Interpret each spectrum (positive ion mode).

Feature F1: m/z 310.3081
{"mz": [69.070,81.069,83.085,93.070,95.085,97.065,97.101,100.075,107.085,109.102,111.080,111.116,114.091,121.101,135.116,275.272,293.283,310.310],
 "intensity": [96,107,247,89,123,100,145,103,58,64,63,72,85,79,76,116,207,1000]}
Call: C20H40NO+; most likely C20H39NO as [M+H]+. No structure assigned. Retention 16.3 min.
Annotated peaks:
  m/z 310.310 C20H40NO+ precursor
  m/z 293.283 C20H37O+ (loss of NH3)
  m/z 275.272 C20H35+ (loss of H2O + NH3)
  m/z 135.116 C10H15+
  m/z 121.101 C9H13+
  m/z 114.091 C6H12NO+
  m/z 111.116 C8H15+
  m/z 111.080 C7H11O+
  m/z 109.102 C8H13+
  m/z 107.085 C8H11+
  m/z 100.075 C5H10NO+
  m/z 97.101 C7H13+
  m/z 97.065 C6H9O+
  m/z 95.085 C7H11+
  m/z 93.070 C7H9+
  m/z 83.085 C6H11+
  m/z 81.069 C6H9+
  m/z 69.070 C5H9+

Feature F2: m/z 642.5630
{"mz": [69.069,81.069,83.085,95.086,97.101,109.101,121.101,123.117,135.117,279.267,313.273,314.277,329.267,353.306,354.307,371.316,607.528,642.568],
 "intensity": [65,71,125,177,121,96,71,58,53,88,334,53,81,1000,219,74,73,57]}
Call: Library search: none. Formula: undetermined. Low-mass fragments fit 97.101 C7H13+, 95.086 C7H11+, 83.085 C6H11+, 69.069 C5H9+. Retention 18.6 min.

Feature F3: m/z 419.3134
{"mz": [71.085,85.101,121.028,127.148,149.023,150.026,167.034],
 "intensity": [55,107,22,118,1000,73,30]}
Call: C26H43O4+; most likely C26H42O4 as [M+H]+. No structure assigned. Class: Benzene and substituted derivatives. Retention 18.9 min.
Possible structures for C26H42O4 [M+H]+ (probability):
  Diisononyl phthalate, CC(C)CCCCCCOC(=O)c1ccccc1C(=O)OCCCCCCC(C)C (30%)
  Octyl decyl phthalate, CCCCCCCCCCOC(=O)c1ccccc1C(=O)OCCCCCCCC (3%)
  Dinonyl phthalate, CCCCCCCCCOC(=O)c1ccccc1C(=O)OCCCCCCCCC (3%)
  other (64%)
Annotated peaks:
  m/z 149.023 C8H5O3+
  m/z 127.148 C9H19+
  m/z 85.101 C6H13+
  m/z 71.085 C5H11+

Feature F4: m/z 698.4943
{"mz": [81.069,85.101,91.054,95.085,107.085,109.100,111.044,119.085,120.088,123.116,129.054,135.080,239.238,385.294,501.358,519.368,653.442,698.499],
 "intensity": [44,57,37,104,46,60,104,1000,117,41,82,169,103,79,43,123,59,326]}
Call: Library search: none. Formula candidates: C42H68NO7+ (94% of fragment height). Low-mass fragments fit 85.101 C6H13+. Retention 19.1 min.

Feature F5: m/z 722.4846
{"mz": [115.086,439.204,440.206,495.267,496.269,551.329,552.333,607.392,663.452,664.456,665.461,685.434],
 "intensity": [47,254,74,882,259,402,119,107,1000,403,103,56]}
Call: Ion formula probably C44H69NO5P+. Retention 22.3 min.
Annotated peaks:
  m/z 663.452 C42H64O4P+ (loss of C2H5NO)
  m/z 607.392 C38H56O4P+
  m/z 551.329 C34H48O4P+
  m/z 495.267 C30H40O4P+
  m/z 439.204 C26H32O4P+

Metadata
Source given for the study: Burkholderia cenocepacia
Mass spectrometer: impact II
Study: Burkholderia trimethoprim SCFM2vsLB
Keywords: Burkholderia cenocepacia, artificial CF sputum media, trimethoprim
